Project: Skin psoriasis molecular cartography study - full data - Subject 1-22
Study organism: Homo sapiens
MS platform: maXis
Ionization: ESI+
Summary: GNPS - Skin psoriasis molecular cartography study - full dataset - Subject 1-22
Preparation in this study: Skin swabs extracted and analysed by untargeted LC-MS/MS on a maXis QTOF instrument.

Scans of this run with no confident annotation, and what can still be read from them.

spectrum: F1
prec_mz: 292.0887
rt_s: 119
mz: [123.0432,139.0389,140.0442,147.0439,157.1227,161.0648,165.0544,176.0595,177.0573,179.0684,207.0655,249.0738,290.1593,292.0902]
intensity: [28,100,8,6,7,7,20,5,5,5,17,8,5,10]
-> Best ion formula, uncertain: C15H15O6+. The selected precursor is its M+1 isotope peak.

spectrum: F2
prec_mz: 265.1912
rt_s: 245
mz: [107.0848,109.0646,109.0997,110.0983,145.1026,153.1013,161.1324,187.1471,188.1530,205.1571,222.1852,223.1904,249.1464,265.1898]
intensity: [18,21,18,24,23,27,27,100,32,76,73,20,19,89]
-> Best ion formula, uncertain: C15H25N2O2+.
Peak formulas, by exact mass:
  m/z 107.0848 C8H11+
  m/z 109.0646 C7H9O+
  m/z 153.1013 C8H13N2O+
  m/z 161.1324 C12H17+
  m/z 187.1471 C14H19+ loss of CH6N2O2
  m/z 205.1571 C14H21O+ loss of CH4N2O
  m/z 222.1852 C14H24NO+ loss of HNCO
  m/z 265.1898 C15H25N2O2+ (precursor)

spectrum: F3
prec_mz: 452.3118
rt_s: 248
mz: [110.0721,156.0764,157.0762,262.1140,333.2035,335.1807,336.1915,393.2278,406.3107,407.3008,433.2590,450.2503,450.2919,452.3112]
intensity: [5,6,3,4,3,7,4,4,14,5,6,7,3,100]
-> Best ion formula, uncertain: C24H42N3O5+. This spectrum alone may not be enough to confirm it.

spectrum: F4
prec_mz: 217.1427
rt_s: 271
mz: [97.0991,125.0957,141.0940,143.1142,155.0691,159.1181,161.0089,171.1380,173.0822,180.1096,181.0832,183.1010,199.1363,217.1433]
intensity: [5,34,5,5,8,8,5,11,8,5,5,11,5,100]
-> Ion formula C11H21O4+; adduct and structure open.

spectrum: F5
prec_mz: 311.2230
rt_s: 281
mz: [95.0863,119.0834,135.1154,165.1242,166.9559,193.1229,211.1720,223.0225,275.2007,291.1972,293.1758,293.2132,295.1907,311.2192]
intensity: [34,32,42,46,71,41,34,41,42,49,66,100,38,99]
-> Best ion formula, uncertain: C18H31O4+. Possibly formed in the source.

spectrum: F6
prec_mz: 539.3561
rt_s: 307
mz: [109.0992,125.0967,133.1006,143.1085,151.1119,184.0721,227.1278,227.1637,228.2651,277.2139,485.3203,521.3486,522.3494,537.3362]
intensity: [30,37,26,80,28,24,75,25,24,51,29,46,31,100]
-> Best ion formula, uncertain: C30H51O8+.

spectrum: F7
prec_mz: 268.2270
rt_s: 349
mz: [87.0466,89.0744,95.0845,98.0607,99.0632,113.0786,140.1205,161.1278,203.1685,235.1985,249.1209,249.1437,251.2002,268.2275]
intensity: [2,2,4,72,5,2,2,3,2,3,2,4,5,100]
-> Best ion formula, uncertain: C16H30NO2+.
Peak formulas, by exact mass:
  m/z 95.0845 C7H11+
  m/z 98.0607 C5H8NO+
  m/z 251.2002 C16H27O2+ loss of NH3
  m/z 268.2275 C16H30NO2+ (precursor)

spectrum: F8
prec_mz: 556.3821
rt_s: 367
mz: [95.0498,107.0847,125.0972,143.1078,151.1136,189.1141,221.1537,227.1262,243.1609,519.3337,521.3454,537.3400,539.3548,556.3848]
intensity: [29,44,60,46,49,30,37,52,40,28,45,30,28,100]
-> Mass differences fit NH3 to 539.3548, H2O + NH3 to 521.3454. Low-mass fragments fit 125.0972 C8H13O+, 95.0498 C6H7O+.

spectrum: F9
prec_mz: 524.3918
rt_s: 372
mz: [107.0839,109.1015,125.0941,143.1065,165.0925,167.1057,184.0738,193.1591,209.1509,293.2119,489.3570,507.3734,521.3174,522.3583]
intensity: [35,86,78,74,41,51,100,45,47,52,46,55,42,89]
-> Mass differences fit H2O + NH3 to 489.3570. Low-mass fragments fit 109.1015 C8H13+.

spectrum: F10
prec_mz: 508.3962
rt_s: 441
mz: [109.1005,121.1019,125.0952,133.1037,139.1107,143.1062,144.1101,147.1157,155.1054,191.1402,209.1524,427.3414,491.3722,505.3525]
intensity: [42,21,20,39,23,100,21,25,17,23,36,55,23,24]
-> Candidate ion formulas, none certain: C30H54NO5+, score 0.28. Mass differences fit NH3 to 491.3722. Low-mass fragments fit 121.1019 C9H13+.

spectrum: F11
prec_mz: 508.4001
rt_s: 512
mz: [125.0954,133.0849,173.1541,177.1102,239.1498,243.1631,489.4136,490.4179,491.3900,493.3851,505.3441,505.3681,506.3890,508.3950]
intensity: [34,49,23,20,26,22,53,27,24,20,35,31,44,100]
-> Best ion formula, uncertain: C30H54NO5+.
